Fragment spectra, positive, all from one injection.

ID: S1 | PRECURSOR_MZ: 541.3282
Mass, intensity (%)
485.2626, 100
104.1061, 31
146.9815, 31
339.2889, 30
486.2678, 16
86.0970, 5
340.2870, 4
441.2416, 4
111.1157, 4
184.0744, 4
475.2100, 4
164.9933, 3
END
Low-mass fragments fit 104.1061 C5H14NO+, 86.0970 C5H12N+. Often a marker: 104.1061 (choline); isomers are possible. No formula scored well. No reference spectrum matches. tR 3.8 min.

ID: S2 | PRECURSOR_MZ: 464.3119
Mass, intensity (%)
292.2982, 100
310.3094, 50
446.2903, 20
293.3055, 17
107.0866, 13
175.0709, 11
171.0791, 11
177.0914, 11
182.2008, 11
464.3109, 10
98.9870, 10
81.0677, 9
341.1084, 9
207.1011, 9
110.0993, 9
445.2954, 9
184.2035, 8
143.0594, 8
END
A weak lead: LPE O-18:2, C23H46NO6P, [M+H]+. (p = 0.66). tR 3.9 min.
Peak assignments: 171.0791 C12H11O+ | 177.0914 C11H13O2+ | 207.1011 C12H15O3+ | 292.2982 C20H38N+ | 310.3094 C20H40NO+ | 464.3109 C23H47NO6P+ precursor

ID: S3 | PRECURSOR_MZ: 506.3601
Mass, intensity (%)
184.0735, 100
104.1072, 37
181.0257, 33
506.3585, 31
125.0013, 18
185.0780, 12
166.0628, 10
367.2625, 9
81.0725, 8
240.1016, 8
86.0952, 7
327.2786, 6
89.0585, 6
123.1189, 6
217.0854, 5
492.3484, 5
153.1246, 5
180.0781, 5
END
A weak lead: LPC O-18:2, C26H52NO6P, [M+H]+. (p = 0.67). tR 4.0 min.
Peak assignments: 86.0952 C5H12N+ | 104.1072 C5H14NO+ | 166.0628 C5H13NO3P+ | 180.0781 C6H15NO3P+ | 181.0257 C5H10O5P+ | 184.0735 C5H15NO4P+ | 217.0854 C13H13O3+ | 506.3585 C26H53NO6P+ precursor

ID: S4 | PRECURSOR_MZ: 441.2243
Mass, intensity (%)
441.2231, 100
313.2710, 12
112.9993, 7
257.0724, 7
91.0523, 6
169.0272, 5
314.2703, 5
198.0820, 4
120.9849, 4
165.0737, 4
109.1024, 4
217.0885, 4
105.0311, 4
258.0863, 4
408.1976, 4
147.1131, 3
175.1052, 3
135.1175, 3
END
Ion formula probably C24H34NaO6+. A better scan would help confirm this. tR 4.1 min.

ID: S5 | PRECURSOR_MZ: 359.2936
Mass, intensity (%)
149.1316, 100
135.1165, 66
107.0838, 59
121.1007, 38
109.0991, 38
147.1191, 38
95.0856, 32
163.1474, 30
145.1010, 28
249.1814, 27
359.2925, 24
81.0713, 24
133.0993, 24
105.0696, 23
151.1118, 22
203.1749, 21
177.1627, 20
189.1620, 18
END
[M+H-H2O]+ of C24H40O3; best candidate, uncertain: Lithocholic acid, CC(CCC(=O)O)C1CCC2C3CCC4CC(O)CCC4(C)C3CCC12C. tR 4.2 min.

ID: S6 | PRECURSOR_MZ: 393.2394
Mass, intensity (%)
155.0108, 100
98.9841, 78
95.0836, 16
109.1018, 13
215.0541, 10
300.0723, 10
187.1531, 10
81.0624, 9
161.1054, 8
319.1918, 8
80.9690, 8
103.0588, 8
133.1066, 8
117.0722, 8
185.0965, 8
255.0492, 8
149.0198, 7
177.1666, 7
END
Ion formula probably C19H38O6P+. (p = 0.87). tR 4.2 min.
Peak assignments: 98.9841 H4O4P+ | 109.1018 C8H13+ | 155.0108 C3H8O5P+ | 185.0965 C13H13O+

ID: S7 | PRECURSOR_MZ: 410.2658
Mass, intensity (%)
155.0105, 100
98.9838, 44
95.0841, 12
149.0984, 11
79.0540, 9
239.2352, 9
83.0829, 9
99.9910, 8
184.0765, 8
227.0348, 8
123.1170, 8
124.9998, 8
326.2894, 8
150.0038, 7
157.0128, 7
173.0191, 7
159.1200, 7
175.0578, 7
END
Ion formula probably C19H41NO6P+. (p = 0.88). tR 4.3 min.
Peak assignments: 79.0540 C6H7+ | 98.9838 H4O4P+ | 123.1170 C9H15+ | 124.9998 C2H6O4P+ | 155.0105 C3H8O5P+

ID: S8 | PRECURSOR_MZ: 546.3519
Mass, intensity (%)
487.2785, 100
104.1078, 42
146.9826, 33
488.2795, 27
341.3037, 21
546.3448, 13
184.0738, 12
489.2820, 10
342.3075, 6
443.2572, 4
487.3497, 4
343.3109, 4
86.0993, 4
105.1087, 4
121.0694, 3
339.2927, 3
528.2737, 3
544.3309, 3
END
Likely the lipid LPC 18:0 (C26H54NO7P, [M+Na]+). A better scan would help confirm this. (p = 0.87). tR 4.3 min.
Peak assignments: 104.1078 C5H14NO+ | 341.3037 C21H41O3+ | 487.2785 C23H45NaO7P+ (C3H9N lost) | 487.3497 C25H53NaO5P+ (CHNO2 lost)

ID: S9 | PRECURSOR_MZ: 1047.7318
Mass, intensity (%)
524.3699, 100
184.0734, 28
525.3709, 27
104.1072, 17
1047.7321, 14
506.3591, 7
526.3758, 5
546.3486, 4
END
The ion is C52H109N2O14P2+. Much of the strong signal is not assigned to this ion. tR 4.3 min.

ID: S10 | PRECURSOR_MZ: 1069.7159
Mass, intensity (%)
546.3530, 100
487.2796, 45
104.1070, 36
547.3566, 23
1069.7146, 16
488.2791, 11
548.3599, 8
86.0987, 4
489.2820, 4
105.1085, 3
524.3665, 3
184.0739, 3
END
The ion is C52H108N2NaO14P2+. Much of the strong signal is not assigned to this ion. tR 4.3 min.

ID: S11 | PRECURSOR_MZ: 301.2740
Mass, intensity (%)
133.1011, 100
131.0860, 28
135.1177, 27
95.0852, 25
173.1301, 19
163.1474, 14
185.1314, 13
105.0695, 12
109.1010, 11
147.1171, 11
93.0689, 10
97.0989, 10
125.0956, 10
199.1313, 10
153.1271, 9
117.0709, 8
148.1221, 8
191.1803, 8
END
Likely formula C18H36O3 ([M+H]+, ion C18H37O3+). (p = 0.86). tR 4.5 min.
Peak assignments: 93.0689 C7H9+ | 95.0852 C7H11+ | 105.0695 C8H9+ | 109.1010 C8H13+ | 125.0956 C8H13O+ | 133.1011 C10H13+ | 147.1171 C11H15+ | 153.1271 C10H17O+ | 163.1474 C12H19+
Candidates for C18H36O3 [M+H]+, with the chance of each: methyl 9-hydroxyheptadecanoate, CCCCCCCCC(O)CCCCCCCC(=O)OC 0.09 | 8-hydroxyoctadecanoic acid, CCCCCCCCCCC(O)CCCCCCC(=O)O 0.04 | 7-hydroxyoctadecanoic acid, CCCCCCCCCCCC(O)CCCCCC(=O)O 0.03 | 9-hydroxy-octadecanoate, CCCCCCCCCC(O)CCCCCCCC(=O)O 0.03 | none of these 0.81

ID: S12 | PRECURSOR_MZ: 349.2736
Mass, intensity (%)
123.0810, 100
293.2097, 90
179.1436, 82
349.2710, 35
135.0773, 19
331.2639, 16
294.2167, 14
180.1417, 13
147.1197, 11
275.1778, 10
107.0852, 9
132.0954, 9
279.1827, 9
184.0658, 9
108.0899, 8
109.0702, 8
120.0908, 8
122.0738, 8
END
The ion is C22H37O3+. A better scan would help confirm this. (p = 0.96). tR 4.6 min.
Peak assignments: 107.0852 C8H11+ | 123.0810 C8H11O+ | 179.1436 C12H19O+ | 293.2097 C18H29O3+ (C4H8 lost) | 331.2639 C22H35O2+ (H2O lost) | 349.2710 C22H37O3+ precursor
Candidates for C22H36O3 [M+H]+, with the chance of each: CCCC=Cc1oc(CCCCCCCCCCC(=O)O)c(C)c1C 0.18 | 12,15-Epoxy-13,14-dimethyleicosa-10,12,14-trienoic acid, CCCCCc1oc(C=CCCCCCCCCC(=O)O)c(C)c1C 0.07 | CCCCCC1(CCCCC)OCC2(CO1)CC1=C(C)C(=O)CC1C2 0.03 | none of these 0.72

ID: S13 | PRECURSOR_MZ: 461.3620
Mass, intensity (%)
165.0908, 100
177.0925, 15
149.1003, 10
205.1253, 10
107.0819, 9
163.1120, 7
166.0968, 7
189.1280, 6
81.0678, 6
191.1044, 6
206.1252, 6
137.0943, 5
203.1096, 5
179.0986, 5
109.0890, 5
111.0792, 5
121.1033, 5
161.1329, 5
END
Tentatively 13'-carboxy-alpha-tocopherol, Cc1c(C)c2c(c(C)c1O)CCC(C)(CCCC(C)CCCC(C)CCCC(C)C(=O)O)O2 or a related isomer (C29H48O4, [M+H]+). Class: Prenol lipids. (p = 0.56). tR 4.6 min.
Peak assignments: 161.1329 C12H17+ | 163.1120 C11H15O+ | 165.0908 C10H13O2+
Candidates for C29H48O4 [M+H]+, with the chance of each: 13'-carboxy-alpha-tocopherol, Cc1c(C)c2c(c(C)c1O)CCC(C)(CCCC(C)CCCC(C)CCCC(C)C(=O)O)O2 0.56 | none of these 0.44

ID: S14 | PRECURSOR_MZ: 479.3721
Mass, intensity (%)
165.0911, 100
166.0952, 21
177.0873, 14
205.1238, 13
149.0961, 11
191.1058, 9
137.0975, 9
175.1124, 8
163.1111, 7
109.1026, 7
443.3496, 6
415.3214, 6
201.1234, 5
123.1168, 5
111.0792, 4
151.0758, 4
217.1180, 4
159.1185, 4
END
Likely formula C29H50O5 ([M+H]+, ion C29H51O5+). A better scan would help confirm this. (p = 0.74). tR 4.6 min.
Peak assignments: 123.1168 C9H15+ | 149.0961 C10H13O+ | 151.0758 C9H11O2+ | 163.1111 C11H15O+ | 165.0911 C10H13O2+ | 175.1124 C12H15O+ | 191.1058 C12H15O2+ | 415.3214 C27H43O3+ (C2H8O2 lost) | 443.3496 C29H47O3+ (2 H2O lost)
Candidates for C29H50O5 [M+H]+, with the chance of each: Cc1c(C)c2c(c(C)c1O)CCC(C)(CCCC(C)CCCC(C)(O)CCC(O)C(C)(C)O)O2 0.17 | Cc1c(C)c2c(c(C)c1O)CCC(C)(CCCC(CO)CCCC(CO)CCCC(C)CO)O2 0.07 | CCC(O)C(O)CCC(C)(O)CCCC(C)CCCC1(C)CCc2c(C)c(O)c(C)c(C)c2O1 0.05 | none of these 0.71

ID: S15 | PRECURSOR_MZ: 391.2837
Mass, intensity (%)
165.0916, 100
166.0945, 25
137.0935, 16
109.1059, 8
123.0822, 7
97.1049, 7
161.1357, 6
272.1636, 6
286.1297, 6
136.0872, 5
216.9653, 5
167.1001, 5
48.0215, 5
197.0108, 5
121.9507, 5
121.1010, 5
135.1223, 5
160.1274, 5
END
Ion formula probably C24H39O4+. Class: Benzopyrans. (p = 0.61). tR 4.7 min.
Peak assignments: 121.1010 C9H13+ | 165.0916 C10H13O2+
Candidates for C24H38O4 [M+H]+, with the chance of each: 9'-Carboxy-alpha-chromanol, Cc1c(C)c2c(c(C)c1O)CCC(C)(CCCC(C)CCCC(C)C(=O)O)O2 0.44 | none of these 0.56

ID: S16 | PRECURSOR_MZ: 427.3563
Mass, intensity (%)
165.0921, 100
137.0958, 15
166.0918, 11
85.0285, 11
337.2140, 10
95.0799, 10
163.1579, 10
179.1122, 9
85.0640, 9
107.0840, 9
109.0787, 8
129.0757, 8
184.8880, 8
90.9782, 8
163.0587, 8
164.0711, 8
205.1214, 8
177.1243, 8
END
Likely formula C29H46O2 ([M+H]+, ion C29H47O2+). tR 4.7 min.

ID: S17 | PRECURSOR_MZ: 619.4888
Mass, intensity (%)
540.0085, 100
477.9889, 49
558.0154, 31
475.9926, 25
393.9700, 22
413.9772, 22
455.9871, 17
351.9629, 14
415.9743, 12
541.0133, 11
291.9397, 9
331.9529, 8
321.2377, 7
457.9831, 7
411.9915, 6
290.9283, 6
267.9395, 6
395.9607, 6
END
Ion formula probably C36H68NaO6+. A better scan would help confirm this. Much of the strong signal is not assigned to this ion. tR 4.8 min.

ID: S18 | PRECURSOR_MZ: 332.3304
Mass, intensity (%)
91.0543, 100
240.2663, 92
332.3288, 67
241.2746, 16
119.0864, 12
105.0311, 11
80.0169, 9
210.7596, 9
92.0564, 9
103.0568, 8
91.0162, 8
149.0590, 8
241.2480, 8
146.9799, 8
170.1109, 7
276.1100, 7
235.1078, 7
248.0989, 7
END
The ion is C23H42N+. A better scan would help confirm this. tR 4.9 min.

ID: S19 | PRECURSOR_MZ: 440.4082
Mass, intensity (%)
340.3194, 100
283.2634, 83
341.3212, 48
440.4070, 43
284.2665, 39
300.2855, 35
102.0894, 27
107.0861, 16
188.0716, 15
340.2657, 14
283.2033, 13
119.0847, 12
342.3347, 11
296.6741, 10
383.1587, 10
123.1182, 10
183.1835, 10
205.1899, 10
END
Ion formula probably C27H54NO3+. A better scan would help confirm this. (p = 0.88). tR 5.1 min.
Peak assignments: 107.0861 C8H11+ | 119.0847 C9H11+ | 283.2634 C18H35O2+ | 340.3194 C21H42NO2+ | 342.3347 C21H44NO2+ (C6H10O lost) | 440.4070 C27H54NO3+ precursor

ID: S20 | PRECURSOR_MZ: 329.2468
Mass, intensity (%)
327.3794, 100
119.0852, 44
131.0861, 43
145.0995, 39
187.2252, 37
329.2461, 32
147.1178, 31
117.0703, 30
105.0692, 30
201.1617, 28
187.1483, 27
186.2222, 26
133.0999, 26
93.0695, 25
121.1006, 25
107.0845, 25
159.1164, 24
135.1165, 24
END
The ion is C22H33O2+. A better scan would help confirm this. tR 5.5 min.

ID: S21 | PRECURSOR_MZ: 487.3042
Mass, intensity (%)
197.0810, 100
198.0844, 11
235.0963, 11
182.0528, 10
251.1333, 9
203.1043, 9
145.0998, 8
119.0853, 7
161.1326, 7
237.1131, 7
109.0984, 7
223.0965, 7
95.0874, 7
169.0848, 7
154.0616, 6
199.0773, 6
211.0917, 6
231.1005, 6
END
Ion formula probably C29H43O6+. (p = 0.75). tR 5.5 min.
Peak assignments: 119.0853 C9H11+ | 161.1326 C12H17+ | 169.0848 C9H13O3+ | 197.0810 C10H13O4+ | 223.0965 C12H15O4+ | 231.1005 C14H15O3+ | 235.0963 C13H15O4+

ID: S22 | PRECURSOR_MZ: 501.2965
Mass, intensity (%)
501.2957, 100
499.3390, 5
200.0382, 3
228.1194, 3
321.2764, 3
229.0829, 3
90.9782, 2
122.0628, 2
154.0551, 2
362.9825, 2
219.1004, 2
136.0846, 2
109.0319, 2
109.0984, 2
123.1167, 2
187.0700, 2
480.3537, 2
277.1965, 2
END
Ion formula probably C31H42NaO4+. Another ion of the same compound would help confirm this. tR 5.6 min.

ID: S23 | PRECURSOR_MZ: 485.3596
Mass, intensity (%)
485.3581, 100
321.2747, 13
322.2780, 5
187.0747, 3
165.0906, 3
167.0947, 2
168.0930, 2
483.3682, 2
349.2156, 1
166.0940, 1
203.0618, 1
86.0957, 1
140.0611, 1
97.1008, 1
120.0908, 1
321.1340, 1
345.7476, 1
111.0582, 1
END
Ion formula probably C29H50NaO4+. Another ion of the same compound would help confirm this. (p = 0.73). tR 5.6 min.
Peak assignments: 97.1008 C7H13+ | 165.0906 C10H13O2+ | 168.0930 C13H12+• | 187.0747 C12H11O2+ | 321.2747 C19H38NaO2+ | 485.3581 C29H50NaO4+ precursor

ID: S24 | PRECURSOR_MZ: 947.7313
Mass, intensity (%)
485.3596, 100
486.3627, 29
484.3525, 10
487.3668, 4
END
Ion formula probably C58H100NaO8+. Another ion of the same compound would help confirm this. (p = 0.71). tR 5.6 min.

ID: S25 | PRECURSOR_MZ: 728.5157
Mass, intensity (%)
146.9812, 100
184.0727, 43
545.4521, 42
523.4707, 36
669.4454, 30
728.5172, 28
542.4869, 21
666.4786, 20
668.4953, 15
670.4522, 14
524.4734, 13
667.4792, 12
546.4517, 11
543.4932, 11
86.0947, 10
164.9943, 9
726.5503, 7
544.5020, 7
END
Likely formula C38H76NO8P ([M+Na]+, ion C38H76NNaO8P+). Class: Glycerophospholipids. (p = 0.73). tR 5.7 min.
Peak assignments: 146.9812 C2H5NaO4P+ | 545.4521 C33H62NaO4+ | 668.4953 C36H72NNaO6P+ (C2H4O2 lost) | 669.4454 C35H67NaO8P+ (C3H9N lost) | 728.5172 C38H76NNaO8P+ precursor

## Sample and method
Source: Mus musculus
Instrument: impact
Material: feces
Genotype: ApoE knockout
Study: ApoE-Knockout Mice Hypoxia Antibiotics
